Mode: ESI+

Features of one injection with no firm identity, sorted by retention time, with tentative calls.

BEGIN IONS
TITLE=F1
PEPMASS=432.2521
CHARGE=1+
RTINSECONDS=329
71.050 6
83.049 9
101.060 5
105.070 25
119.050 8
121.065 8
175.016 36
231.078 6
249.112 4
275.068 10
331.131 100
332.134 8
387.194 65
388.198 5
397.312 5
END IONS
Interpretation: Precursor loses C2H7N to 387.194. Low-mass fragments fit 121.065 C8H9O+, 105.070 C8H9+, 101.060 C5H9O2+, 83.049 C5H7O+, 71.050 C4H7O+. Formula candidates: C21H39NO6P+ (86% of fragment height).

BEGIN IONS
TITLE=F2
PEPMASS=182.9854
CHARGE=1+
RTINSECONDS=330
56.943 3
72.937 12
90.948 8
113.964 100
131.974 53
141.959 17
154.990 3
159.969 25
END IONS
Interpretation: Reads as inorganic or metal-containing ion.

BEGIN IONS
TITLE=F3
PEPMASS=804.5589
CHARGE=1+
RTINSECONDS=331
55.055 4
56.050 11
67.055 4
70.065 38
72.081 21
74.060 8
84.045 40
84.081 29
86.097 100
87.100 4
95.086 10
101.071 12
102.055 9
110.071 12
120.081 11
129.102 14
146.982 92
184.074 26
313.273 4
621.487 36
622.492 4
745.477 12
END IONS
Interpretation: Low-mass fragments fit 129.102 C6H13N2O+, 120.081 C8H10N+, 110.071 C5H8N3+, 102.055 C4H8NO2+, 101.071 C4H9N2O+, 95.086 C7H11+, 86.097 C5H12N+, 84.081 C5H10N+, 84.045 C4H6NO+, 74.060 C3H8NO+, 72.081 C4H10N+, 70.065 C4H8N+, 56.050 C3H6N+.

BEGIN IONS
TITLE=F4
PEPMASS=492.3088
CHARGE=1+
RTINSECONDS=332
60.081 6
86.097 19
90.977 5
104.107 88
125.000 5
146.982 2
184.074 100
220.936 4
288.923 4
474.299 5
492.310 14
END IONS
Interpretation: A weak lead: LPC 16:2, C24H46NO7P, [M+H]+.
Annotated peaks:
- 492.310: C24H47NO7P+ precursor
- 474.299: C24H45NO6P+
- 184.074: C5H15NO4P+
- 125.000: C2H6O4P+
- 104.107: C5H14NO+
- 86.097: C5H12N+
- 60.081: C3H10N+

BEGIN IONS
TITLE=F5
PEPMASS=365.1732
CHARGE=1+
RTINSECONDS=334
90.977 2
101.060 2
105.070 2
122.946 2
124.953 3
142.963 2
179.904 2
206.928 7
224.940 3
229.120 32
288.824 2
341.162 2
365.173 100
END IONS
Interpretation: Tentative composition C21H26NaO4+. This scan alone may not settle the call.
Annotated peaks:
- 365.173: C21H26NaO4+ precursor
- 229.120: C13H18NaO2+
- 105.070: C8H9+
- 101.060: C5H9O2+

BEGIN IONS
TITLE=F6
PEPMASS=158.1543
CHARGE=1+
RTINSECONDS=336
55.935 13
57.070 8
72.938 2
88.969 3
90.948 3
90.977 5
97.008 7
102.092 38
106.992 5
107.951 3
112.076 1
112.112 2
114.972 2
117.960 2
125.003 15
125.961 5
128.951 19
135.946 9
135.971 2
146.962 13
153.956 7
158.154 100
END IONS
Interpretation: C9H20NO+; most likely C9H19NO as [M+H]+. No structure assigned.

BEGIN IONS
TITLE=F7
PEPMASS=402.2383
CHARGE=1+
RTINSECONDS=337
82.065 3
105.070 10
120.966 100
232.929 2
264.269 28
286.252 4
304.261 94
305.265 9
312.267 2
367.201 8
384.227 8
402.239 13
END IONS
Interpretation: Ion formula C18H38NNaO5P+; adduct and structure open. Much of the strong signal is not assigned to this ion.

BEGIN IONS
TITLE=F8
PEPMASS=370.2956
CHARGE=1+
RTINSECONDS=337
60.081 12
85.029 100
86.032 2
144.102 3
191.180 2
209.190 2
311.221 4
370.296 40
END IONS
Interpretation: C21H40NO4+; most likely C21H40NO4 as [M]+. No structure assigned.
Annotated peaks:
- 370.296: C21H40NO4+ precursor
- 311.221: C18H31O4+
- 85.029: C4H5O2+
- 60.081: C3H10N+

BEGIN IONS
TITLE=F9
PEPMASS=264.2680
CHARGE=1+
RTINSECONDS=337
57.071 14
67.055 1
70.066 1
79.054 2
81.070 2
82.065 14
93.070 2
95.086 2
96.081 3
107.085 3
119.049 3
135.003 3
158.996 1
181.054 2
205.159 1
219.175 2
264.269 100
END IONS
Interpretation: Tentative composition C18H34N+.
Annotated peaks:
- 264.269: C18H34N+ precursor
- 107.085: C8H11+
- 96.081: C6H10N+
- 95.086: C7H11+
- 93.070: C7H9+
- 82.065: C5H8N+
- 81.070: C6H9+
- 79.054: C6H7+
- 70.066: C4H8N+
- 67.055: C5H7+
- 57.071: C4H9+

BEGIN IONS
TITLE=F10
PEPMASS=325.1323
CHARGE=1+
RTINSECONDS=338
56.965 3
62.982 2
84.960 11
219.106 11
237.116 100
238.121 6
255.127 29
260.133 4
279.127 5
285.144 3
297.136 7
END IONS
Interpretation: Likely calcium adduct ion: CaC15H25O5+.

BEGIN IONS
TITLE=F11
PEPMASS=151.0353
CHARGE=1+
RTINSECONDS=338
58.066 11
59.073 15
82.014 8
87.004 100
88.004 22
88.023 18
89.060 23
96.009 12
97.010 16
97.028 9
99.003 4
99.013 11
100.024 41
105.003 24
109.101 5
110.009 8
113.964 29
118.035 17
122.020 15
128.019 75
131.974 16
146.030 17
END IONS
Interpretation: Likely magnesium adduct ion: MgC5H7N2O2+.

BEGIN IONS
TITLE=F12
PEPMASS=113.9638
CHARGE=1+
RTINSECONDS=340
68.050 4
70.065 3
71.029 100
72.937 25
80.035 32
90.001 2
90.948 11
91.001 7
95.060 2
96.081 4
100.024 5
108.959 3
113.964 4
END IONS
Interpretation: Likely iron adduct ion: FeC2H4NO+. This scan alone may not settle the call.

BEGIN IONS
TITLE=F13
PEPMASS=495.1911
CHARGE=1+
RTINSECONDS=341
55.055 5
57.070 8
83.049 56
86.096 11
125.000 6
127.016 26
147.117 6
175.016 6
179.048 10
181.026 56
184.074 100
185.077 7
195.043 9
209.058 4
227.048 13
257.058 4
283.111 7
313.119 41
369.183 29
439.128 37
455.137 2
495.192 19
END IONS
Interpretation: Reads as metal adduct ion. This scan alone may not settle the call.

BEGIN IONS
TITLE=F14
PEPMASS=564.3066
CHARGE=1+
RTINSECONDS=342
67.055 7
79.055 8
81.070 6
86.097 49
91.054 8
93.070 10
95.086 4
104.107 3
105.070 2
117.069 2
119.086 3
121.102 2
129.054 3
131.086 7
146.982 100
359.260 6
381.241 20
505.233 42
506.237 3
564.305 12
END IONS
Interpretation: Likely the lipid LPC 20:5 (C28H48NO7P, [M+Na]+).
Annotated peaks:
- 564.305: C28H48NNaO7P+ precursor
- 505.233: C25H39NaO7P+
- 359.260: C23H35O3+
- 146.982: C2H5NaO4P+
- 131.086: C10H11+
- 93.070: C7H9+
- 91.054: C7H7+
- 86.097: C5H12N+
- 81.070: C6H9+
- 79.055: C6H7+
- 67.055: C5H7+

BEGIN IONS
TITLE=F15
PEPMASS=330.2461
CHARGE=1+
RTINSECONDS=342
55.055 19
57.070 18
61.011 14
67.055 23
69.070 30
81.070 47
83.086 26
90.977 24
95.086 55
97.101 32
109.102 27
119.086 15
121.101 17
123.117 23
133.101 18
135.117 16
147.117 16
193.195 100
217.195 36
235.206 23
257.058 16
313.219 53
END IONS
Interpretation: Precursor loses NH3 to 313.219. Formula candidates: C18H36NO2S+ (92% of fragment height). The first would be C18H35NO2S as [M+H]+. Assuming C18H36NO2S+: peaks explained: 313.219 C18H33O2S+, 235.206 C16H27O+, 217.195 C16H25+, 193.195 C14H25+, 147.117 C11H15+, 135.117 C10H15+, 133.101 C10H13+, 123.117 C9H15+, 121.101 C9H13+, 119.086 C9H11+, 109.102 C8H13+, 97.101 C7H13+, 95.086 C7H11+, 83.086 C6H11+, 81.070 C6H9+, 69.070 C5H9+, 67.055 C5H7+, 61.011 C2H5S+, 57.070 C4H9+, 55.055 C4H7+.
